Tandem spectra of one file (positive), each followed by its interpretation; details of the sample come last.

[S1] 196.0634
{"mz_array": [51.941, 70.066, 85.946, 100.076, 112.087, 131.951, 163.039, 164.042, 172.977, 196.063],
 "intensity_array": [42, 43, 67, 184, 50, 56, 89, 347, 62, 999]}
Best ion formula, uncertain: C6H14NO4S+. Elutes at 370 s.

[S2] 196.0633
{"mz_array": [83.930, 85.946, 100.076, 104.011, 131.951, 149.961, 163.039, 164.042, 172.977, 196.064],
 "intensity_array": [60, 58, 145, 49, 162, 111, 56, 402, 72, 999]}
Best ion formula, uncertain: C6H14NO4S+. Elutes at 353 s.

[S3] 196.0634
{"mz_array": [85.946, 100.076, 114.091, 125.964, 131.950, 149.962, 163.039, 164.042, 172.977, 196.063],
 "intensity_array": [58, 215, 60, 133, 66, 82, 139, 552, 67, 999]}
Best ion formula, uncertain: C6H14NO4S+. Elutes at 356 s.

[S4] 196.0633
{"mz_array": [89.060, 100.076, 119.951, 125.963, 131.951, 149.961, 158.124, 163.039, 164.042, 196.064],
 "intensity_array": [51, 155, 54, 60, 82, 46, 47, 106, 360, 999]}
Best ion formula, uncertain: C6H14NO4S+. Elutes at 359 s.

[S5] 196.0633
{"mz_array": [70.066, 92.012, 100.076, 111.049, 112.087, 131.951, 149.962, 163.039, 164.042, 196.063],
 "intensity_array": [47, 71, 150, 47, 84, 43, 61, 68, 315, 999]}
Best ion formula, uncertain: C6H14NO4S+. Elutes at 367 s.

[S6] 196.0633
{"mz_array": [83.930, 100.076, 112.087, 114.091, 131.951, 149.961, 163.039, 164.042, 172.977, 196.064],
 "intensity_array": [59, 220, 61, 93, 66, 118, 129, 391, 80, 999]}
Best ion formula, uncertain: C6H14NO4S+. Elutes at 361 s.

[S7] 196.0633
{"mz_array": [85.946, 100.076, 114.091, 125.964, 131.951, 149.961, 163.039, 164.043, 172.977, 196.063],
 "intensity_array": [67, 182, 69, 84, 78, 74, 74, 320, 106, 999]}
Best ion formula, uncertain: C6H14NO4S+. Elutes at 351 s.

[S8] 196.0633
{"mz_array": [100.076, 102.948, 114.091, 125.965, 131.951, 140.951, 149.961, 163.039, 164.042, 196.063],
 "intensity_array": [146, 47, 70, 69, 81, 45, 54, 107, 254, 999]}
Best ion formula, uncertain: C6H14NO4S+. Elutes at 364 s.

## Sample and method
Mass spectrometer: LTQ Orbitrap
Preparation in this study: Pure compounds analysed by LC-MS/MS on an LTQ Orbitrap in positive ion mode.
Run details: method: LTQ Orbitrap, positive mode; material: pure plant-isolated natural compound; run type: standard
Title: MSMS-Chooser-[PF078-Stds-01]
Keywords: Natural produtcs, Plant isolated compounds, Pure compounds
Accession: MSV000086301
